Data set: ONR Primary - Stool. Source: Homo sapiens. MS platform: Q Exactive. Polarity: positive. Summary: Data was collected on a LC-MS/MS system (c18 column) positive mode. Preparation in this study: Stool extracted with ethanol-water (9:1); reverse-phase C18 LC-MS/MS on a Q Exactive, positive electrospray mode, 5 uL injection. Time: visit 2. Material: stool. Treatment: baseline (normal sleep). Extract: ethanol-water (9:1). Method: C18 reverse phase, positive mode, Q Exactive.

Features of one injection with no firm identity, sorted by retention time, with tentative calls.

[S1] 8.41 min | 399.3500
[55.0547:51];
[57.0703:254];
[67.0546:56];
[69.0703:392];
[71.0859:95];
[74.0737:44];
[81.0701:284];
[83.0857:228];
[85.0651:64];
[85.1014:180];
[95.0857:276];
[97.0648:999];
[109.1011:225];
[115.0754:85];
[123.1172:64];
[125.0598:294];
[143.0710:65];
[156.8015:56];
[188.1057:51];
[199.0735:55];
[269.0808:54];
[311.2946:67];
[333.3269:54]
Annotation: By mass alone: 125.0598 C7H9O2+, 123.1172 C9H15+, 115.0754 C6H11O2+, 109.1011 C8H13+, 97.0648 C6H9O+, 95.0857 C7H11+, 85.1014 C6H13+, 85.0651 C5H9O+, 83.0857 C6H11+, 81.0701 C6H9+, 71.0859 C5H11+, 69.0703 C5H9+, 67.0546 C5H7+, 57.0703 C4H9+, 55.0547 C4H7+.

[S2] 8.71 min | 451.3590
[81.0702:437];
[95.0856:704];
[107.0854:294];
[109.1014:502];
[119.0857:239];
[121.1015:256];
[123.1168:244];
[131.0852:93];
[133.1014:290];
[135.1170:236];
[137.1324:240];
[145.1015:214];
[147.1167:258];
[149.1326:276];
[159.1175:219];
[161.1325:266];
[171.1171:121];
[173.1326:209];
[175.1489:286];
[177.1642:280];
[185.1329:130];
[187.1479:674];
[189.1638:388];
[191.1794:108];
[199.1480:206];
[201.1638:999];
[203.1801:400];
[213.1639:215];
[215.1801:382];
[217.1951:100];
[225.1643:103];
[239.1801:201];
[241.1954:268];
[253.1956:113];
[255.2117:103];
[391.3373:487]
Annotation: By mass alone: 173.1326 C13H17+, 171.1171 C13H15+, 161.1325 C12H17+, 149.1326 C11H17+, 147.1167 C11H15+, 145.1015 C11H13+, 137.1324 C10H17+, 135.1170 C10H15+, 133.1014 C10H13+, 131.0852 C10H11+, 123.1168 C9H15+, 119.0857 C9H11+, 109.1014 C8H13+, 107.0854 C8H11+, 95.0856 C7H11+, 81.0702 C6H9+.

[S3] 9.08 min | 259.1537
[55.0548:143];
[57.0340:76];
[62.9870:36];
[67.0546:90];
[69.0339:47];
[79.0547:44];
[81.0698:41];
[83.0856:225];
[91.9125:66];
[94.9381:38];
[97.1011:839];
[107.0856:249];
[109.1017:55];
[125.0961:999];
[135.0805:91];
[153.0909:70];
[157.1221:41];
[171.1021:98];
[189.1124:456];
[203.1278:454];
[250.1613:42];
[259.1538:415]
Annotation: C13H23O5+; most likely C13H22O5 as [M+H]+. No structure assigned. Likely class: Fatty Acyls. (p = 0.87).
Structure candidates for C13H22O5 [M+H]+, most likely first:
COC(=O)CCCCCCCC(=O)OCC1CO1 (in silico), p=5%
9-[(3-methyloxiran-2-yl)methoxy]-9-oxononanoic acid, CC1OC1COC(=O)CCCCCCCC(=O)O, p=4%
10-(oxiran-2-ylmethoxy)-10-oxodecanoic acid, O=C(O)CCCCCCCCC(=O)OCC1CO1, p=3%
none of these, p=88%
Peaks:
259.1538 C13H23O5+ precursor
203.1278 C10H19O4+ loss of C3H4O
189.1124 C9H17O4+ loss of C4H6O
171.1021 C9H15O3+ loss of C4H8O2
157.1221 C9H17O2+ loss of C4H6O3
153.0909 C9H13O2+ loss of C4H10O3
135.0805 C9H11O+ loss of C4H12O4
125.0961 C8H13O+ loss of C5H10O4
109.1017 C8H13+ loss of C5H10O5
107.0856 C8H11+ loss of C5H12O5
97.1011 C7H13+ loss of C6H10O5
83.0856 C6H11+ loss of C7H12O5
81.0698 C6H9+ loss of C7H14O5
79.0547 C6H7+ loss of C7H16O5
69.0339 C4H5O+ loss of C9H18O4
67.0546 C5H7+ loss of C8H16O5
57.0340 C3H5O+
55.0548 C4H7+

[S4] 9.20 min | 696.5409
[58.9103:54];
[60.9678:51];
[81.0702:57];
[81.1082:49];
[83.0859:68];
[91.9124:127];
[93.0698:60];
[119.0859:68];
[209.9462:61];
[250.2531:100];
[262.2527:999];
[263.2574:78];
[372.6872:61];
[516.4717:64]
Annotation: Probably HexCer 34:3;O2, C40H73NO8, as [M+H]+. (p = 0.85).
Peaks:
262.2527 C18H32N+
250.2531 C17H32N+
119.0859 C9H11+
93.0698 C7H9+
83.0859 C6H11+
81.0702 C6H9+

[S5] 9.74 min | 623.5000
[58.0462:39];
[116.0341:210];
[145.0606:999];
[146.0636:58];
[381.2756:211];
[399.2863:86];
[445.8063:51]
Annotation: Candidate ion formulas, none certain: C36H67N2O6+ (77% of fragment height). By mass alone: 145.0606 C5H9N2O3+, 116.0341 C4H6NO3+.

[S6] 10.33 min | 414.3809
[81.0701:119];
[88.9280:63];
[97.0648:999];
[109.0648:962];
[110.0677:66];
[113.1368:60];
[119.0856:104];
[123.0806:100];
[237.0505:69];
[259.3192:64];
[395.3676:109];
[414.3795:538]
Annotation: By mass alone: 123.0806 C8H11O+, 119.0856 C9H11+, 109.0648 C7H9O+, 97.0648 C6H9O+, 81.0701 C6H9+.

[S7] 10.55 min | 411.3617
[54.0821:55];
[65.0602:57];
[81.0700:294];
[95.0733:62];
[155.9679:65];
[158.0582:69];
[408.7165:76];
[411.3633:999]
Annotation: Candidate ion formulas, none certain: C29H47O+ (26% of fragment height). By mass alone: 81.0700 C6H9+.

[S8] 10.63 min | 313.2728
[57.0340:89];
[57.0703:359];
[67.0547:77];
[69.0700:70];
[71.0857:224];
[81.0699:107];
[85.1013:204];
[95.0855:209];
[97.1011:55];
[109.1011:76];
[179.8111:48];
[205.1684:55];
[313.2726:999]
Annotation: Probably MG 16:0, C19H38O4, as [M+H-H2O]+. (p = 0.82).
Peaks:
313.2726 C19H37O3+ precursor
109.1011 C8H13+
97.1011 C7H13+
95.0855 C7H11+
85.1013 C6H13+
81.0699 C6H9+
71.0857 C5H11+
69.0700 C5H9+
67.0547 C5H7+
57.0703 C4H9+
57.0340 C3H5O+

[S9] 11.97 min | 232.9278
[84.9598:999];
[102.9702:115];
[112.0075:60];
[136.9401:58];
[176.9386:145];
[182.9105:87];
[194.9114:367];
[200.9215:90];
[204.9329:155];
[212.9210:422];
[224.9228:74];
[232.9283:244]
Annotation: Reads as inorganic or metal-containing ion. (p = 0.80)

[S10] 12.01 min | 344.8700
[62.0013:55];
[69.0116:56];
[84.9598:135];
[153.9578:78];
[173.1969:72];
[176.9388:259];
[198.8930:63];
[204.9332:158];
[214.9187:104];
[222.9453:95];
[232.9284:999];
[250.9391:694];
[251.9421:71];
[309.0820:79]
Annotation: Reads as inorganic or metal-containing ion. (p = 0.80)
